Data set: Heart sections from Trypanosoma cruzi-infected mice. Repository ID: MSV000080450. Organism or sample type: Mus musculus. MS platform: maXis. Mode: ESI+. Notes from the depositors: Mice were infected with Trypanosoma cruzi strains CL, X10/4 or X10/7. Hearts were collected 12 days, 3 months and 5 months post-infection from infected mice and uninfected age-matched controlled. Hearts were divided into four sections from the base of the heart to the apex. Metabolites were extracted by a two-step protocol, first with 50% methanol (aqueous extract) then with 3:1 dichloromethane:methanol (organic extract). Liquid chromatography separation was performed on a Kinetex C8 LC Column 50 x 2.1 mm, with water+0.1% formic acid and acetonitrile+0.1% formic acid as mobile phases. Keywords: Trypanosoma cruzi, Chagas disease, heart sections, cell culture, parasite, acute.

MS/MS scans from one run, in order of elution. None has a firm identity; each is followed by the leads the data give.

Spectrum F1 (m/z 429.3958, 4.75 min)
79.0543|7% "C6H7+"
81.0702|47% "C6H9+"
82.0748|6%
107.0858|13% "C8H11+"
109.1015|100% "C8H13+"
110.1051|4%
Assignment: Tentative composition C26H53O4+. A better scan would help confirm this.

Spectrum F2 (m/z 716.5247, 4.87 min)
86.0967|26% "C5H12N+"
125.0004|22%
184.0745|100%
185.0776|5%
Assignment: Ion formula C39H75NO8P+; adduct and structure open. Class: Glycerophospholipids. A better scan would help confirm this.

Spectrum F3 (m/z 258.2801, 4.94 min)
84.0816|37% "C5H10N+"
85.1005|7% "C6H13+"
85.9225|5%
102.9435|14%
258.2812|100% "C16H36NO+ (precursor)"
Assignment: Tentative composition C16H36NO+.

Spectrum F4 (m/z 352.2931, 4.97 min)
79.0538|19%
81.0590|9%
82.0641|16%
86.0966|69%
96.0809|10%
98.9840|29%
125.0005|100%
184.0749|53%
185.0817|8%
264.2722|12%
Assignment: Small ions: 86.0966 C5H12N+.

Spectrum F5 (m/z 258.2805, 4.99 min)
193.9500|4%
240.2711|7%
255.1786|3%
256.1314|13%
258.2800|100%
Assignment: Tentative composition C16H36NO+.

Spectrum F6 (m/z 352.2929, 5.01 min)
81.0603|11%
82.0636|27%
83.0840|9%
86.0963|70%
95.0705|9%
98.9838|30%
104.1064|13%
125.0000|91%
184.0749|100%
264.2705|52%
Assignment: Small ions: 104.1064 C5H14NO+, 86.0963 C5H12N+.

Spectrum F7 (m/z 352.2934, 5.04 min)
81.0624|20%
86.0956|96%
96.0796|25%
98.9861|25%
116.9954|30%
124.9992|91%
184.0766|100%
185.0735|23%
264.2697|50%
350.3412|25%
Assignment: Small ions: 86.0956 C5H12N+.

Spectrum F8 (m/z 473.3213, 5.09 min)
91.0549|8% "C7H7+"
147.1173|11% "C11H15+"
173.0371|27% "C7H10O3P+"
249.0686|100%
250.0702|13%
305.1325|49% "C17H22O3P+"
306.1385|7%
361.1955|60% "C21H30O3P+"
362.2000|12%
417.2590|9% "C25H38O3P+"
Assignment: Likely formula C29H45O3P ([M+H]+, ion C29H46O3P+). Class: Benzene and substituted derivatives.
Possible structures for C29H45O3P [M+H]+ (probability): CC(C)(C)c1ccc(OP(C)(=O)Oc2ccc(C(C)(C)C)cc2C(C)(C)C)c(C(C)(C)C)c1 0.25; bis(2,4-ditert-butylphenyl) methyl phosphite, COP(Oc1ccc(C(C)(C)C)cc1C(C)(C)C)Oc1ccc(C(C)(C)C)cc1C(C)(C)C 0.14; Cc1cc(C(C)(C)C)c(OP(O)Oc2ccc(C(C)(C)C)cc2C(C)(C)C)c(C(C)(C)C)c1 0.11; other 0.50

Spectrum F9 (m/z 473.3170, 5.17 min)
95.0862|14% "C7H11+"
105.0701|16% "C8H9+"
173.0378|33%
249.0693|100%
250.0674|18%
305.1331|53% "C17H22O3P+"
306.1388|17%
361.1959|71% "C21H30O3P+"
362.2077|17%
417.2448|18%
Assignment: Likely formula C29H45O3P ([M+H]+, ion C29H46O3P+). Class: Benzene and substituted derivatives. A better scan would help confirm this.
Possible structures for C29H45O3P [M+H]+ (probability): CC(C)(C)c1ccc(OP(C)(=O)Oc2ccc(C(C)(C)C)cc2C(C)(C)C)c(C(C)(C)C)c1 0.22; bis(2,4-ditert-butylphenyl) methyl phosphite, COP(Oc1ccc(C(C)(C)C)cc1C(C)(C)C)Oc1ccc(C(C)(C)C)cc1C(C)(C)C 0.12; Cc1cc(C(C)(C)C)c(OP(O)Oc2ccc(C(C)(C)C)cc2C(C)(C)C)c(C(C)(C)C)c1 0.10; other 0.56

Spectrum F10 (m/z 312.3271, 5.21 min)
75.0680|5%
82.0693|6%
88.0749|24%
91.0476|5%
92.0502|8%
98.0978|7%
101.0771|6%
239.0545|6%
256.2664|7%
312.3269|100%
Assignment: Tentative composition C20H42NO+. A better scan would help confirm this.

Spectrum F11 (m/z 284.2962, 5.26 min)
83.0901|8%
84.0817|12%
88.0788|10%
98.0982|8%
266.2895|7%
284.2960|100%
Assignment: Likely formula C18H37NO ([M+H]+, ion C18H38NO+).

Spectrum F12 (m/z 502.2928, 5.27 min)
79.0547|32% "C6H7+"
81.0691|22% "C6H9+"
91.0540|100% "C7H7+"
93.0697|61% "C7H9+"
105.0700|20% "C8H9+"
119.0849|15% "C9H11+"
131.0867|31% "C10H11+"
271.2417|15% "C20H31+"
361.2797|18%
365.3025|17% "C23H41O3+"
Assignment: Tentative composition C25H45NO7P+.

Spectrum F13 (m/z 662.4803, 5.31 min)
81.0703|10% "C6H9+"
83.0865|8% "C6H11+"
86.0977|27% "C5H12N+"
95.0861|14% "C7H11+"
97.0999|7% "C7H13+"
125.0016|37%
184.0746|100%
185.0780|11%
521.4557|29% "C33H61O4+"
522.4716|7% "C29H65NO4P+"
Assignment: Ion formula C35H69NO8P+; adduct and structure open. Class: Glycerophospholipids. A better scan would help confirm this.

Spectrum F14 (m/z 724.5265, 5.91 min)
81.0702|5% "C6H9+"
86.0963|34% "C5H12N+"
124.9996|27%
184.0741|100%
185.0769|17%
186.0806|8%
Assignment: Tentative composition C41H75NO7P+.

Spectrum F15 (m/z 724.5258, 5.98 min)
79.0554|10% "C6H7+"
81.0697|7% "C6H9+"
86.0961|29% "C5H12N+"
91.0542|5% "C7H7+"
93.0708|7% "C7H9+"
125.0007|32%
184.0741|100%
185.0769|19%
186.0827|9%
364.2639|6%
Assignment: Tentative composition C41H75NO7P+.

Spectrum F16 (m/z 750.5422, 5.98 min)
79.0540|6% "C6H7+"
81.0698|6% "C6H9+"
86.0963|30% "C5H12N+"
91.0536|5% "C7H7+"
124.9997|26%
184.0740|100%
185.0767|11%
Assignment: Tentative composition C43H77NO7P+.

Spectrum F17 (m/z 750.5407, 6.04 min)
79.0546|11% "C6H7+"
81.0703|8% "C6H9+"
86.0967|35% "C5H12N+"
91.0525|7%
93.0709|6% "C7H9+"
95.0864|7% "C7H11+"
119.0851|7% "C9H11+"
124.9993|24%
184.0735|100%
185.0770|16%
Assignment: Tentative composition C43H77NO7P+.

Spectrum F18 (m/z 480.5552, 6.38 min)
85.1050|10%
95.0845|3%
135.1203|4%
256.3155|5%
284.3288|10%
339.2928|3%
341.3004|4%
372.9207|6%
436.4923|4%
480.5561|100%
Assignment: Tentative composition C33H70N+. A better scan would help confirm this.

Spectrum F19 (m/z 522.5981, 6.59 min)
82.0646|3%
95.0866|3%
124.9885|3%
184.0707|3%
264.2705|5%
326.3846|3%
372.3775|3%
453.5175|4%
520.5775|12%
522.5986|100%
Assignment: Tentative composition C36H76N+. A better scan would help confirm this.

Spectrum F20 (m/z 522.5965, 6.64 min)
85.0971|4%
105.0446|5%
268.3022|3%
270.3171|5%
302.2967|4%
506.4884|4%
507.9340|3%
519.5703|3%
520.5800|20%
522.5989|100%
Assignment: Tentative composition C36H76N+.

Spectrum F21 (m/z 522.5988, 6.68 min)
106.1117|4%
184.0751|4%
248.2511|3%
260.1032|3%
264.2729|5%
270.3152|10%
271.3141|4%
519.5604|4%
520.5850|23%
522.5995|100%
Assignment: Tentative composition C36H76N+.

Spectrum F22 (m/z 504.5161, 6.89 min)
82.0662|20% "C5H8N+"
85.1031|14% "C6H13+"
95.0859|17% "C7H11+"
119.0720|7%
122.0957|10% "C8H12N+"
131.0777|7%
252.2363|7%
256.3002|18% "C17H38N+"
284.3235|7%
504.5109|100% "C34H66NO+ (precursor)"
Assignment: Tentative composition C34H66NO+. A better scan would help confirm this.
Possible structures (probability): N-[(E,2S,3R)-3-hydroxyoctadec-4-en-2-yl]hexadecanamide, CCCCCCCCCCCCCC=CC(O)C(C)NC(=O)CCCCCCCCCCCCCCC as [M+H-H2O]+ 0.28; N-[(9Z,12Z)-octadeca-9,12-dienyl]hexadecanamide, CCCCCC=CCC=CCCCCCCCCNC(=O)CCCCCCCCCCCCCCC as [M+H]+ 0.17; other 0.55

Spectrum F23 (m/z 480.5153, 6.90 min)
83.0854|2% "C6H11+"
85.1017|3% "C6H13+"
88.0755|13% "C4H10NO+"
102.0920|6% "C5H12NO+"
228.2328|12% "C14H30NO+"
256.2659|12% "C16H34NO+"
257.2686|3%
284.2997|4%
478.4980|6%
480.5157|100% "C32H66NO+ (precursor)"
Assignment: Likely formula C32H65NO ([M+H]+, ion C32H66NO+). Class: Fatty Acyls.
Possible structures for C32H65NO [M+H]+ (probability): N-hexadecylhexadecanamide, CCCCCCCCCCCCCCCCNC(=O)CCCCCCCCCCCCCCC 0.30; N-octadecyltetradecanamide, CCCCCCCCCCCCCCCCCCNC(=O)CCCCCCCCCCCCC 0.29; N-tetradecyloctadecanamide, CCCCCCCCCCCCCCCCCC(=O)NCCCCCCCCCCCCCC 0.03; other 0.38

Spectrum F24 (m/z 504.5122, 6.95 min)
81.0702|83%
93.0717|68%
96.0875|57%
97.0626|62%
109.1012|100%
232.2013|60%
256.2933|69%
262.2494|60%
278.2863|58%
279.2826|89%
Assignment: Tentative composition C34H66NO+. A better scan would help confirm this.

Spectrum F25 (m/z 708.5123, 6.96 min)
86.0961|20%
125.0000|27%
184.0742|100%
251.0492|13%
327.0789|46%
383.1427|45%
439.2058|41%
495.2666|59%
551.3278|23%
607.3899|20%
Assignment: Small ions: 86.0961 C5H12N+.

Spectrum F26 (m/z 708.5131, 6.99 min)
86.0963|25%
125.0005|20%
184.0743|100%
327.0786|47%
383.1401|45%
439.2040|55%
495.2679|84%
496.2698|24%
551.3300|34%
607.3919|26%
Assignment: Small ions: 86.0963 C5H12N+.

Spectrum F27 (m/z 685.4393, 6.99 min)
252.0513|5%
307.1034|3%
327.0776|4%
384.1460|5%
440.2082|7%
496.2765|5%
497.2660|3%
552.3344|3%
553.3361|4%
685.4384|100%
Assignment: [M+Na]+ of C42H63O4P, probably Tris(2,4-di-tert-butylphenyl)phosphate, CC(C)(C)c1ccc(OP(=O)(Oc2ccc(C(C)(C)C)cc2C(C)(C)C)Oc2ccc(C(C)(C)C)cc2C(C)(C)C)c(C(C)(C)C)c1. Class: Organic phosphoric acids and derivatives. This ion alone may not settle the call.

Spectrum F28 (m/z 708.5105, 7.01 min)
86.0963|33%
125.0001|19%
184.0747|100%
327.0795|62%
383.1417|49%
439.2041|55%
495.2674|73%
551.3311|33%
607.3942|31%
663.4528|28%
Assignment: Precursor loses C2H7N to 663.4528. Small ions: 86.0963 C5H12N+.

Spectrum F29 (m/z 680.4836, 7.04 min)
251.0489|59%
327.0786|67%
328.0847|27%
383.1416|58% "C22H24O4P+"
439.2045|86% "C26H32O4P+"
495.2682|100% "C30H40O4P+"
496.2704|39%
551.3276|46% "C34H48O4P+"
607.3974|53% "C38H56O4P+"
664.4504|26% "C41H63NO4P+"
Assignment: Tentative composition C42H67NO4P+. Class: Organic phosphoric acids and derivatives.

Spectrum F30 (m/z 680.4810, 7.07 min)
147.1155|25%
251.0473|40% "C12H12O4P+"
327.0780|74% "C18H16O4P+"
383.1396|66% "C22H24O4P+"
439.2007|53% "C26H32O4P+"
495.2677|100% "C30H40O4P+"
551.3305|33% "C34H48O4P+"
552.3347|20%
608.3971|20%
663.4543|25% "C42H64O4P+"
Assignment: Tentatively Tris(2,4-di-tert-butylphenyl)phosphate, CC(C)(C)c1ccc(OP(=O)(Oc2ccc(C(C)(C)C)cc2C(C)(C)C)Oc2ccc(C(C)(C)C)cc2C(C)(C)C)c(C(C)(C)C)c1 (C42H63O4P, [M+NH4]+). Class: Organic phosphoric acids and derivatives.
Possible structures for C42H63O4P [M+NH4]+ (probability): Tris(2,4-di-tert-butylphenyl)phosphate, CC(C)(C)c1ccc(OP(=O)(Oc2ccc(C(C)(C)C)cc2C(C)(C)C)Oc2ccc(C(C)(C)C)cc2C(C)(C)C)c(C(C)(C)C)c1 0.68; other 0.32

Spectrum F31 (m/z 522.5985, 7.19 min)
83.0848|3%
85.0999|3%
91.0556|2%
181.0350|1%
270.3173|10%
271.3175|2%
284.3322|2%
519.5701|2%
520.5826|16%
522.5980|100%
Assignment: Tentative composition C36H76N+.

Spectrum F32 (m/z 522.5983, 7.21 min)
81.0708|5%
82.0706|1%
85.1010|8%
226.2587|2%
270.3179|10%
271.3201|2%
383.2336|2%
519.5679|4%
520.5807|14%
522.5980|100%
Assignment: Ion formula C36H76N+; adduct and structure open.

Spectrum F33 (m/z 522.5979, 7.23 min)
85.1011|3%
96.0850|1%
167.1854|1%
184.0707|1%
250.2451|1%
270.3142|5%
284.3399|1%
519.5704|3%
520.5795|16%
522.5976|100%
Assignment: Tentative composition C36H76N+. A better scan would help confirm this.

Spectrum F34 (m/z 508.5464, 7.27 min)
85.0996|4%
88.0752|11% "C4H10NO+"
97.1020|4% "C7H13+"
102.0913|7% "C5H12NO+"
256.2618|23% "C16H34NO+"
270.2783|6% "C17H36NO+"
284.2966|5% "C18H38NO+"
506.5296|10%
506.5635|15%
508.5468|100% "C34H70NO+ (precursor)"
Assignment: Likely formula C34H69NO ([M+H]+, ion C34H70NO+).
Possible structures for C34H69NO [M+H]+ (probability): N-octadecylhexadecanamide, CCCCCCCCCCCCCCCCCCNC(=O)CCCCCCCCCCCCCCC 0.39; N-hexadecyloctadecanamide, CCCCCCCCCCCCCCCCCC(=O)NCCCCCCCCCCCCCCCC 0.14; other 0.47
